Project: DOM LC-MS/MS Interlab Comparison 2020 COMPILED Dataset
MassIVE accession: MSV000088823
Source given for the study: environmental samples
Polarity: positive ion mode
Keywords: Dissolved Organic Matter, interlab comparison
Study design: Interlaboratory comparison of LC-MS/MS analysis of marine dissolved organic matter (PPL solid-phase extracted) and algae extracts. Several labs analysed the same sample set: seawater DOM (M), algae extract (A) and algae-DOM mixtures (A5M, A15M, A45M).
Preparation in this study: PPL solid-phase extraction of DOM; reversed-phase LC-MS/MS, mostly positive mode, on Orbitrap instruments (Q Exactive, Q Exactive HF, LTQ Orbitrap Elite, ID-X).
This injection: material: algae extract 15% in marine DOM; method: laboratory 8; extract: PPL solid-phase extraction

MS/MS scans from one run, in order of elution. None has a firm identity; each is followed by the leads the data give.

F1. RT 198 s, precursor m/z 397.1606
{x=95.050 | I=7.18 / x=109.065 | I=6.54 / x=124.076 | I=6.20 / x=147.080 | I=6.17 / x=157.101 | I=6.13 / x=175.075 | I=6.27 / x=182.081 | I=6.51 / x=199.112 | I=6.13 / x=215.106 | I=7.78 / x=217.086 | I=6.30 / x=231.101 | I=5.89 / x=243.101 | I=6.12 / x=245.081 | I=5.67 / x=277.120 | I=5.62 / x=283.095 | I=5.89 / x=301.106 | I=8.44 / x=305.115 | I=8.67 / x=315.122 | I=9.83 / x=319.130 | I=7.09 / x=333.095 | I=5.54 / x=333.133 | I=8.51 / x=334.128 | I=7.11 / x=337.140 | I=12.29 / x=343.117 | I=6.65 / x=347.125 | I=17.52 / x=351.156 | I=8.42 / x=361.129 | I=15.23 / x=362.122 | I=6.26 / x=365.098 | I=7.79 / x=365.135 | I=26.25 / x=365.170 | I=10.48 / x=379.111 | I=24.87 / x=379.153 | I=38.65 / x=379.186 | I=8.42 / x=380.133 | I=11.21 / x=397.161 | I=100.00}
Ion formula probably C18H25N2O8+. This ion alone may not settle the call.

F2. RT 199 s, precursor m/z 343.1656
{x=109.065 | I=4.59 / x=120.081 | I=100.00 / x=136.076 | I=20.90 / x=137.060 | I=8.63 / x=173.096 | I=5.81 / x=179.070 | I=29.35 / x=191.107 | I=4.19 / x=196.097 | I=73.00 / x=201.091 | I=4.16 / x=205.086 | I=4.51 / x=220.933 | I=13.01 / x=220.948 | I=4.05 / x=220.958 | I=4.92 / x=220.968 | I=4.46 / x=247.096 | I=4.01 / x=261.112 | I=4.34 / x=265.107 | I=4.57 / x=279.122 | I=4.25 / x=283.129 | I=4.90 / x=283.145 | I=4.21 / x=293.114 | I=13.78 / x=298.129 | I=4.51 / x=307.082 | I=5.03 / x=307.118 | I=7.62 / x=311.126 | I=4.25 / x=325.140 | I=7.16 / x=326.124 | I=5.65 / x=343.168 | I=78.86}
Ion formula probably C19H23N2O4+.
Assigned peaks: 343.168 C19H23N2O4+ precursor | 283.145 C17H19N2O2+ (C2H4O2 lost) | 261.112 C15H17O4+ (C4H6N2 lost) | 247.096 C14H15O4+ (C5H8N2 lost) | 205.086 C12H13O3+ (C7H10N2O lost) | 201.091 C13H13O2+ (C6H10N2O2 lost) | 196.097 C10H14NO3+ (C9H9NO lost) | 191.107 C12H15O2+ (C7H8N2O2 lost) | 179.070 C10H11O3+ (C9H12N2O lost) | 173.096 C12H13O+ (C7H10N2O3 lost) | 137.060 C8H9O2+ | 136.076 C8H10NO+ | 120.081 C8H10N+ | 109.065 C7H9O+

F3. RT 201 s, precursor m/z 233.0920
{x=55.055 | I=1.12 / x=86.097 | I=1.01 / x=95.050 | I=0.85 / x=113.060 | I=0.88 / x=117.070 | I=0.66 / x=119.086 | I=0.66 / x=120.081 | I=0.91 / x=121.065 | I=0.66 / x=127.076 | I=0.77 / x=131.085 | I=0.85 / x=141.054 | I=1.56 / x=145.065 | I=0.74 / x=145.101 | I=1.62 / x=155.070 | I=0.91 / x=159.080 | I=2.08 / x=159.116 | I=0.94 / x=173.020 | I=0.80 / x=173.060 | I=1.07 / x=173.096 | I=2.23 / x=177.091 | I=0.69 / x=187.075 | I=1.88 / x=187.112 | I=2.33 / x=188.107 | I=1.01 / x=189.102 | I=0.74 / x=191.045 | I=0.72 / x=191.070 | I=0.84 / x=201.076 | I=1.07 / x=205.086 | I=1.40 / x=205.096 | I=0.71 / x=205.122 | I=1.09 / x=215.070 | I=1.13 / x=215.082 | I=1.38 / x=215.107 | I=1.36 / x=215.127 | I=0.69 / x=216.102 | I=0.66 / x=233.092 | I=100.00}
C12H13N2O3+; most likely C12H12N2O3 as [M+H]+. No structure assigned. This scan alone may not settle the call.
Assigned peaks: 233.092 C12H13N2O3+ precursor | 215.082 C12H11N2O2+ (H2O lost) | 191.070 C11H11O3+ (CH2N2 lost) | 191.045 C9H7N2O3+ (C3H6 lost) | 189.102 C11H13N2O+ (CO2 lost) | 177.091 C11H13O2+ (CN2O lost) | 173.060 C11H9O2+ (CH4N2O lost) | 159.080 C11H11O+ (CH2N2O2 lost) | 155.070 C8H11O3+ (C4H2N2 lost) | 145.101 C11H13+ (CN2O3 lost) | 145.065 C10H9O+ (C2H4N2O2 lost) | 141.054 C7H9O3+ (C5H4N2 lost) | 131.085 C10H11+ (C2H2N2O3 lost) | 121.065 C8H9O+ (C4H4N2O2 lost) | 120.081 C8H10N+ (C4H3NO3 lost) | 119.086 C9H11+ (C3H2N2O3 lost) | 117.070 C9H9+ (C3H4N2O3 lost) | 113.060 C6H9O2+ (C6H4N2O lost) | 95.050 C6H7O+ (C6H6N2O2 lost) | 55.055 C4H7+ (C8H6N2O3 lost)
Chance of each structure for C12H12N2O3 [M+H]+: nalidixic acid, CCn1cc(C(=O)O)c(=O)c2ccc(C)nc21: 0.31 | something else: 0.69

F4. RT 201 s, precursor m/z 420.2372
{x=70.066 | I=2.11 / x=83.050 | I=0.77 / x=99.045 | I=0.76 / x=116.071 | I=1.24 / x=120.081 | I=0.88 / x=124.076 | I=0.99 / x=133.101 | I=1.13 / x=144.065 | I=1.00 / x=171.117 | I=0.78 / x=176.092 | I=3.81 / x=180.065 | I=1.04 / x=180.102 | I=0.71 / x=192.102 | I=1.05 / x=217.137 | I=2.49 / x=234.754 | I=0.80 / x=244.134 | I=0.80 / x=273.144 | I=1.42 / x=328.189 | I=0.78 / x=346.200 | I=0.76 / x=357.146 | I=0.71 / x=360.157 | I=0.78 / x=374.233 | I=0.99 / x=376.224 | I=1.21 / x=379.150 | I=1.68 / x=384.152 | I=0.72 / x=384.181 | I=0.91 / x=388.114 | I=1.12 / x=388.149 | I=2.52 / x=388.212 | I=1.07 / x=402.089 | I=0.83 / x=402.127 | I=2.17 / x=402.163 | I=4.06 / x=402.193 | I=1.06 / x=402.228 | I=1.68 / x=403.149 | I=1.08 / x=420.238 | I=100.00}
Precursor loses H2O to 402.228, CH4O to 388.212, CH2O2 to 374.233. Small ions: 133.101 C10H13+, 124.076 C7H10NO+, 120.081 C8H10N+, 116.071 C5H10NO2+, 99.045 C5H7O2+, 83.050 C5H7O+, 70.066 C4H8N+. No confident formula. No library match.

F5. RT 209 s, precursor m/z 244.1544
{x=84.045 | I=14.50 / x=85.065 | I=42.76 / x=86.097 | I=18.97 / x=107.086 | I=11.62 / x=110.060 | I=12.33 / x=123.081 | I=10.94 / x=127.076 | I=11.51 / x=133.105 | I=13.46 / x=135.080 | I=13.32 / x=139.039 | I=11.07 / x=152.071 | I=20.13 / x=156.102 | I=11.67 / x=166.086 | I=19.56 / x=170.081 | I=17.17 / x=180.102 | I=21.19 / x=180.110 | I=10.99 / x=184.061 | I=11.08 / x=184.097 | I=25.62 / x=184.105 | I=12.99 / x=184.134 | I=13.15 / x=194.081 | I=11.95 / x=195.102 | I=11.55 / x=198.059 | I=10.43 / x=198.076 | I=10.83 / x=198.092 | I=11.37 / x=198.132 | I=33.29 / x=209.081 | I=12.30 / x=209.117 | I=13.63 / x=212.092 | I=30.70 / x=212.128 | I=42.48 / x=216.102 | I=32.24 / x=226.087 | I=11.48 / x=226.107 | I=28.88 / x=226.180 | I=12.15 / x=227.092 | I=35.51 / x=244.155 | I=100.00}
Ion formula probably C12H22NO4+.

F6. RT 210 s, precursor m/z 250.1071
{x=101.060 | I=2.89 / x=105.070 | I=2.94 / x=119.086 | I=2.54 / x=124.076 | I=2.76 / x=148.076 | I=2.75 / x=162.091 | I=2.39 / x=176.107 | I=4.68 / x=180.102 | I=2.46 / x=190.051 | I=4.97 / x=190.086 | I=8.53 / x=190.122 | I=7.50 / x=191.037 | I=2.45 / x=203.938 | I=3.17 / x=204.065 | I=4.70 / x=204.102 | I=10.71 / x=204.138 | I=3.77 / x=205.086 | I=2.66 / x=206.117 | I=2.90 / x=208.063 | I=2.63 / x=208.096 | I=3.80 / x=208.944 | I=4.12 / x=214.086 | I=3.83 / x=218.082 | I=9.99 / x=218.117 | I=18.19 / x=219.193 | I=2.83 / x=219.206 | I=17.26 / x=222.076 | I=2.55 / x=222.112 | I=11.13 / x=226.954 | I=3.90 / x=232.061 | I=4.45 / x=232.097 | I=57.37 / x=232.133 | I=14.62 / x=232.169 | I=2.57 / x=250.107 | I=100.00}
Ion formula probably C13H16NO4+. The call may need more than this one scan.
Assigned peaks: 250.107 C13H16NO4+ precursor | 232.097 C13H14NO3+ (H2O lost) | 222.112 C12H16NO3+ (CO lost) | 222.076 C11H12NO4+ (C2H4 lost) | 218.082 C12H12NO3+ (CH4O lost) | 214.086 C13H12NO2+ (2 H2O lost) | 205.086 C12H13O3+ (CH3NO lost) | 204.102 C12H14NO2+ (CH2O2 lost) | 204.065 C11H10NO3+ (C2H6O lost) | 190.086 C11H12NO2+ (C2H4O2 lost) | 190.051 C10H8NO3+ (C3H8O lost) | 180.102 C10H14NO2+ (C3H2O2 lost) | 176.107 C11H14NO+ (C2H2O3 lost) | 162.091 C10H12NO+ (C3H4O3 lost) | 148.076 C9H10NO+ (C4H6O3 lost) | 124.076 C7H10NO+ (C6H6O3 lost) | 119.086 C9H11+ (C4H5NO4 lost) | 105.070 C8H9+ (C5H7NO4 lost) | 101.060 C5H9O2+ (C8H7NO2 lost)

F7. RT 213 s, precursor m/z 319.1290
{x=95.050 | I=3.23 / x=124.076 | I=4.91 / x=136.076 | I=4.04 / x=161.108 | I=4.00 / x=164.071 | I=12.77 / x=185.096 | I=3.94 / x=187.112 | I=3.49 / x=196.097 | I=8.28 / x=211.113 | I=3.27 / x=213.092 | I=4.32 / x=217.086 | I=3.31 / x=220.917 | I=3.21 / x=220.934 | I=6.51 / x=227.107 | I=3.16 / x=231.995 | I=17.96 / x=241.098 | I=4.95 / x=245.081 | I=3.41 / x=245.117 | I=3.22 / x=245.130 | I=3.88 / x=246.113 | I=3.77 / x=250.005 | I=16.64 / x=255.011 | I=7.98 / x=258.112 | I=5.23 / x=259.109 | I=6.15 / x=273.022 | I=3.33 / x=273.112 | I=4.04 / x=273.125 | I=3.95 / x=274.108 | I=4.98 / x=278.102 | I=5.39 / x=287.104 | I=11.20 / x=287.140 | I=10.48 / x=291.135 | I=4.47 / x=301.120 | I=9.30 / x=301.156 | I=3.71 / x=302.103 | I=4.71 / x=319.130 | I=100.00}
Ion formula probably C16H19N2O5+. This ion alone may not settle the call.
Assigned peaks: 319.130 C16H19N2O5+ precursor | 302.103 C16H16NO5+ (NH3 lost) | 291.135 C15H19N2O4+ (CO lost) | 287.104 C15H15N2O4+ (CH4O lost) | 274.108 C15H16NO4+ (CH3NO lost) | 273.125 C15H17N2O3+ (CH2O2 lost) | 259.109 C14H15N2O3+ (C2H4O2 lost) | 258.112 C15H16NO3+ (CH3NO2 lost) | 246.113 C14H16NO3+ (C2H3NO2 lost) | 245.130 C14H17N2O2+ (C2H2O3 lost) | 245.117 C15H17O3+ (CH2N2O2 lost) | 245.081 C14H13O4+ (C2H6N2O lost) | 241.098 C14H13N2O2+ (C2H6O3 lost) | 227.107 C15H15O2+ (CH4N2O3 lost) | 217.086 C13H13O3+ (C3H6N2O2 lost) | 213.092 C14H13O2+ (C2H6N2O3 lost) | 211.113 C15H15O+ (CH4N2O4 lost) | 196.097 C10H14NO3+ (C6H5NO2 lost) | 187.112 C13H15O+ (C3H4N2O4 lost) | 185.096 C13H13O+ (C3H6N2O4 lost) | 164.071 C9H10NO2+ (C7H9NO3 lost) | 161.108 C10H13N2+ (C6H6O5 lost) | 136.076 C8H10NO+ (C8H9NO4 lost) | 124.076 C7H10NO+ (C9H9NO4 lost) | 95.050 C6H7O+

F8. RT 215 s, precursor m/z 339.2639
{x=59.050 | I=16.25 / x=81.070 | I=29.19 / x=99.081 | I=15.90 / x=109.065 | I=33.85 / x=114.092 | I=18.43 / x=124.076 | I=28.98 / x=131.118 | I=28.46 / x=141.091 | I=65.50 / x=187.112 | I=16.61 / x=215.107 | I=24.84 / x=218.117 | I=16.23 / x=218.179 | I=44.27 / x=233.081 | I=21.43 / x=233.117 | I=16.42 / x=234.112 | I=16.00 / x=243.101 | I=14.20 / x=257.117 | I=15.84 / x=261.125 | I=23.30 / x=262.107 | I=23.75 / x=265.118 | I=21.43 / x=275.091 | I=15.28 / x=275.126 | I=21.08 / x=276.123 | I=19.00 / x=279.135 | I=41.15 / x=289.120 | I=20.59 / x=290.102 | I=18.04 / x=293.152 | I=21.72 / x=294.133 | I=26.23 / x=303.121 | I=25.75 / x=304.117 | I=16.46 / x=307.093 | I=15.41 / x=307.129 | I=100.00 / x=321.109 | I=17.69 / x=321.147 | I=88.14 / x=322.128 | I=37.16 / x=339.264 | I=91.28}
Small ions: 141.091 C8H13O2+, 131.118 C6H15N2O+, 124.076 C7H10NO+, 114.092 C6H12NO+, 109.065 C7H9O+, 99.081 C6H11O+, 81.070 C6H9+. No confident formula. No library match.

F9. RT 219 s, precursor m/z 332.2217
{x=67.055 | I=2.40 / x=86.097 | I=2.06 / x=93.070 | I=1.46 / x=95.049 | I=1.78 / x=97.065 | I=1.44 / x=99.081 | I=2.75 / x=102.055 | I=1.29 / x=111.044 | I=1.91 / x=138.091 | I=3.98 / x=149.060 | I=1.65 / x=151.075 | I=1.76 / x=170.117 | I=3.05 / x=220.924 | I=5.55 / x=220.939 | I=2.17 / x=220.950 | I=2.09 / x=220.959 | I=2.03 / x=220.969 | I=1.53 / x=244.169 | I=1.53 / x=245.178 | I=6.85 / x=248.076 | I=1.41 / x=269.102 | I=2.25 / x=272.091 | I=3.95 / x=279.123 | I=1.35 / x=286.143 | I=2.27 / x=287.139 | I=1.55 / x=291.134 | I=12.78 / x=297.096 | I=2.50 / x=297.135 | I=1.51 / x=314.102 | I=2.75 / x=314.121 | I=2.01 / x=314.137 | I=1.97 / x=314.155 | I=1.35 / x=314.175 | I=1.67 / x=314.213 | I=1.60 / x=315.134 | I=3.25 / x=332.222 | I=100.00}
Precursor loses H2O to 314.213. Small ions: 138.091 C8H12NO+, 111.044 C6H7O2+, 102.055 C4H8NO2+, 99.081 C6H11O+, 97.065 C6H9O+, 95.049 C6H7O+, 93.070 C7H9+, 86.097 C5H12N+, 67.055 C5H7+. No confident formula. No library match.

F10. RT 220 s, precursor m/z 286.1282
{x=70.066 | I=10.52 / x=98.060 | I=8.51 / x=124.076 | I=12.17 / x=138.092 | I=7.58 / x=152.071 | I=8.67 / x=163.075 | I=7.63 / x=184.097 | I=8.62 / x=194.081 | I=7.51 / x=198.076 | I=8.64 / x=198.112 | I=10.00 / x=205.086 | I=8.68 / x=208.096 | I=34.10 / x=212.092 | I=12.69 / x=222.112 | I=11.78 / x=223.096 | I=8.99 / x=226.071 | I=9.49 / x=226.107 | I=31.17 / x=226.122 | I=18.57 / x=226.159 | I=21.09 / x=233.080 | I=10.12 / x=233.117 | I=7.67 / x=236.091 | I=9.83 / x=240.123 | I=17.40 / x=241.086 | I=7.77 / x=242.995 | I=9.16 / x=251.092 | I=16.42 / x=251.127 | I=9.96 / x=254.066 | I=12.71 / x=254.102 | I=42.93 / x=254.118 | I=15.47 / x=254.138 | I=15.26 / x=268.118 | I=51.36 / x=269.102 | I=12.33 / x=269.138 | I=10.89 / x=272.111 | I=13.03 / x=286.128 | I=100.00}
Ion formula probably C13H20NO6+.
Assigned peaks: 286.128 C13H20NO6+ precursor | 269.102 C13H17O6+ (NH3 lost) | 254.102 C12H16NO5+ (CH4O lost) | 251.092 C13H15O5+ (H2O + NH3 lost) | 240.123 C12H18NO4+ (CH2O2 lost) | 236.091 C12H14NO4+ (CH6O2 lost) | 226.107 C11H16NO4+ (C2H4O2 lost) | 226.071 C10H12NO5+ (C3H8O lost) | 223.096 C12H15O4+ (CH5NO2 lost) | 212.092 C10H14NO4+ (C3H6O2 lost) | 208.096 C11H14NO3+ (C2H6O3 lost) | 205.086 C12H13O3+ (CH7NO3 lost) | 198.112 C10H16NO3+ (C3H4O3 lost) | 198.076 C9H12NO4+ (C4H8O2 lost) | 194.081 C10H12NO3+ (C3H8O3 lost) | 184.097 C9H14NO3+ (C4H6O3 lost) | 163.075 C10H11O2+ (C3H9NO4 lost) | 152.071 C8H10NO2+ (C5H10O4 lost) | 138.092 C8H12NO+ (C5H8O5 lost) | 124.076 C7H10NO+ (C6H10O5 lost) | 98.060 C5H8NO+ (C8H12O5 lost) | 70.066 C4H8N+

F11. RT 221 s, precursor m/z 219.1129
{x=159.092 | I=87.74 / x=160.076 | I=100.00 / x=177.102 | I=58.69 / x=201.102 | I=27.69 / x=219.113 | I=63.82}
Tentatively N-Acetylserotonin, CC(=O)NCCc1c[nH]c2ccc(O)cc12 or a related isomer (C12H14N2O2, [M+H]+). Likely class: Indoles and derivatives.
Assigned peaks: 219.113 C12H15N2O2+ precursor | 201.102 C12H13N2O+ (H2O lost) | 177.102 C10H13N2O+ (C2H2O lost) | 160.076 C10H10NO+ (C2H5NO lost) | 159.092 C10H11N2+ (C2H4O2 lost)
Chance of each structure for C12H14N2O2 [M+H]+: N-Acetylserotonin, CC(=O)NCCc1c[nH]c2ccc(O)cc12: 0.10 | N-[2-(2-oxo-1,3-dihydroindol-3-yl)ethyl]acetamide, CC(=O)NCCC1C(=O)Nc2ccccc21: 0.09 | 1-acetyl-1,2,3,3a,8,8ahexahydropyrrolo[2,3-b]indol-3a-ol, CC(=O)N1CCC2(O)c3ccccc3NC12: 0.04 | something else: 0.77

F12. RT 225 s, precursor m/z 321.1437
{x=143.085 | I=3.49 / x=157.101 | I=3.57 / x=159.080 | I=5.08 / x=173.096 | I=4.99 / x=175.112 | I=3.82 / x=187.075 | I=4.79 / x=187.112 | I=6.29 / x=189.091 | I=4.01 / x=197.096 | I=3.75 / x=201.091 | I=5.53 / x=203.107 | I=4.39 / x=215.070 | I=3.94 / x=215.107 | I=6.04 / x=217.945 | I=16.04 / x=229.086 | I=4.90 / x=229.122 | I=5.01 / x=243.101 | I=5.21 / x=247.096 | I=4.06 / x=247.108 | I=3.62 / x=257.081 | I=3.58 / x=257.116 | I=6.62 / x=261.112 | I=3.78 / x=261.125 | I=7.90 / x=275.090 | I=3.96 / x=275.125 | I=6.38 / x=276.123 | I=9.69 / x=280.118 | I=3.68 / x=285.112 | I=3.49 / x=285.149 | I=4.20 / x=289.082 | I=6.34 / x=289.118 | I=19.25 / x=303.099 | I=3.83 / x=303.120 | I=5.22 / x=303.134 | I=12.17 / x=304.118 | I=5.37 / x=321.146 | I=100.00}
Ion formula probably C16H21N2O5+. This scan alone may not settle the call.
Assigned peaks: 321.146 C16H21N2O5+ precursor | 304.118 C16H18NO5+ (NH3 lost) | 303.134 C16H19N2O4+ (H2O lost) | 289.118 C15H17N2O4+ (CH4O lost) | 280.118 C14H18NO5+ (C2H3N lost) | 276.123 C15H18NO4+ (CH3NO lost) | 261.125 C14H17N2O3+ (C2H4O2 lost) | 261.112 C15H17O4+ (CH4N2O lost) | 257.081 C15H13O4+ (CH8N2O lost) | 247.108 C13H15N2O3+ (C3H6O2 lost) | 247.096 C14H15O4+ (C2H6N2O lost) | 243.101 C15H15O3+ (CH6N2O2 lost) | 229.122 C15H17O2+ (CH4N2O3 lost) | 229.086 C14H13O3+ (C2H8N2O2 lost) | 215.107 C14H15O2+ (C2H6N2O3 lost) | 215.070 C13H11O3+ (C3H10N2O2 lost) | 203.107 C13H15O2+ (C3H6N2O3 lost) | 201.091 C13H13O2+ (C3H8N2O3 lost) | 197.096 C14H13O+ (C2H8N2O4 lost) | 189.091 C12H13O2+ (C4H8N2O3 lost) | 187.112 C13H15O+ (C3H6N2O4 lost) | 187.075 C12H11O2+ (C4H10N2O3 lost) | 175.112 C12H15O+ (C4H6N2O4 lost) | 173.096 C12H13O+ (C4H8N2O4 lost) | 159.080 C11H11O+ (C5H10N2O4 lost) | 157.101 C12H13+ (C4H8N2O5 lost) | 143.085 C11H11+ (C5H10N2O5 lost)

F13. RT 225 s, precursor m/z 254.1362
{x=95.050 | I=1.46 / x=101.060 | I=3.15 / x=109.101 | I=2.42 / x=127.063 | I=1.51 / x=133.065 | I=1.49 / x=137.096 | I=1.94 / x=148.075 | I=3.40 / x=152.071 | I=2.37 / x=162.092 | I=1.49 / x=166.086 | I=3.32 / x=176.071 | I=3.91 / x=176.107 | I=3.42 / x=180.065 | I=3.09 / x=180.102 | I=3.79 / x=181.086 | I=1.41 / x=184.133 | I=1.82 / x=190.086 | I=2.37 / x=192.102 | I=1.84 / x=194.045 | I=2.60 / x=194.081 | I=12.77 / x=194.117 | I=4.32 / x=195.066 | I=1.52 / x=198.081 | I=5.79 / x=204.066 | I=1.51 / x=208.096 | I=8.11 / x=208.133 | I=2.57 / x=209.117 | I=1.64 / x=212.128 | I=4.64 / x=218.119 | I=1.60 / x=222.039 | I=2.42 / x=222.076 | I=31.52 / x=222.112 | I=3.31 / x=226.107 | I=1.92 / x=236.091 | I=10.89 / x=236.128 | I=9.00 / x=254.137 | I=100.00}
The ion is C11H21NNaO4+. This ion alone may not settle the call.

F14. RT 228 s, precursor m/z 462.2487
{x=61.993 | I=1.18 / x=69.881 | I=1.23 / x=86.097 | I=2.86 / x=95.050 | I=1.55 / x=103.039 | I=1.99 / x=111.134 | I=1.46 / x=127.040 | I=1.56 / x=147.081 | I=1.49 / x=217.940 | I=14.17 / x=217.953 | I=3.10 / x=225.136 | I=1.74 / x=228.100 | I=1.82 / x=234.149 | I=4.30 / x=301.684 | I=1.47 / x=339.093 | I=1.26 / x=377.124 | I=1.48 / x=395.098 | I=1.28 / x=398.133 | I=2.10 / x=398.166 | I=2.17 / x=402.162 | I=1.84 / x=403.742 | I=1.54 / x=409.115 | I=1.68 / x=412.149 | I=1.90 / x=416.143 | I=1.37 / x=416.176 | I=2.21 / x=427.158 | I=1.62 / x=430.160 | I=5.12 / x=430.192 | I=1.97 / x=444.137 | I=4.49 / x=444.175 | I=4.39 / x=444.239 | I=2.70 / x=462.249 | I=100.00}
Precursor loses H2O to 444.239. Small ions: 127.040 C6H7O3+, 103.039 C4H7O3+, 95.050 C6H7O+, 86.097 C5H12N+. No confident formula. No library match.

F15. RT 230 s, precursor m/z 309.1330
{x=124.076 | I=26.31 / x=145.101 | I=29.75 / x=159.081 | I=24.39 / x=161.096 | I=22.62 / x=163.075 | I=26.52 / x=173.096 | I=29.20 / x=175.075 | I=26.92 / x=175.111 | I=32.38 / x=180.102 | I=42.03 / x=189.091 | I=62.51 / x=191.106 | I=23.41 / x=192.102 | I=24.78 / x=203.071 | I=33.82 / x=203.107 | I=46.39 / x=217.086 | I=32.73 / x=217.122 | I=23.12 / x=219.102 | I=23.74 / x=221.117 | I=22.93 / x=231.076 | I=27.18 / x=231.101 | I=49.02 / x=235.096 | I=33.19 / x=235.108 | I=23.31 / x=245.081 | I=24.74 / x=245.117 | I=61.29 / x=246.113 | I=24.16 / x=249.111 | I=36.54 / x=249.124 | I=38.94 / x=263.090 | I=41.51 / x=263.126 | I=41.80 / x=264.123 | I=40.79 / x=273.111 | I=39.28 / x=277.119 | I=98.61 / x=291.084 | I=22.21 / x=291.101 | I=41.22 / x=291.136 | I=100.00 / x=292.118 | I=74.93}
C16H21O6+; most likely C16H20O6 as [M+H]+. No structure assigned.

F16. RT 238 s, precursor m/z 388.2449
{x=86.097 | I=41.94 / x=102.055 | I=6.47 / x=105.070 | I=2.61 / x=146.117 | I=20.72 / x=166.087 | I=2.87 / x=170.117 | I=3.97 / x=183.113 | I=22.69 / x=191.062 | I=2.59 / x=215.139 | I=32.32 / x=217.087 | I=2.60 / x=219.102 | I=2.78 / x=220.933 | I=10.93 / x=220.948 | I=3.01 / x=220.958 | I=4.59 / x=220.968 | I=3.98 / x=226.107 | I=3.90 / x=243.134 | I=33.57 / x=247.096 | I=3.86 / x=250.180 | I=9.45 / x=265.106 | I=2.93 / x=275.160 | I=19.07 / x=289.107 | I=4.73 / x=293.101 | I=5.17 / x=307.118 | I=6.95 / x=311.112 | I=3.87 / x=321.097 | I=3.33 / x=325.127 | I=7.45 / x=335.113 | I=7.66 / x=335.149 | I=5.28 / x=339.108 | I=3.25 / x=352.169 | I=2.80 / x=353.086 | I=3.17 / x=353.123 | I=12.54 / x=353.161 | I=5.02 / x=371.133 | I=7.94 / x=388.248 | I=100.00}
Small ions: 146.117 C7H16NO2+, 105.070 C8H9+, 102.055 C4H8NO2+, 86.097 C5H12N+. No confident formula. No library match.
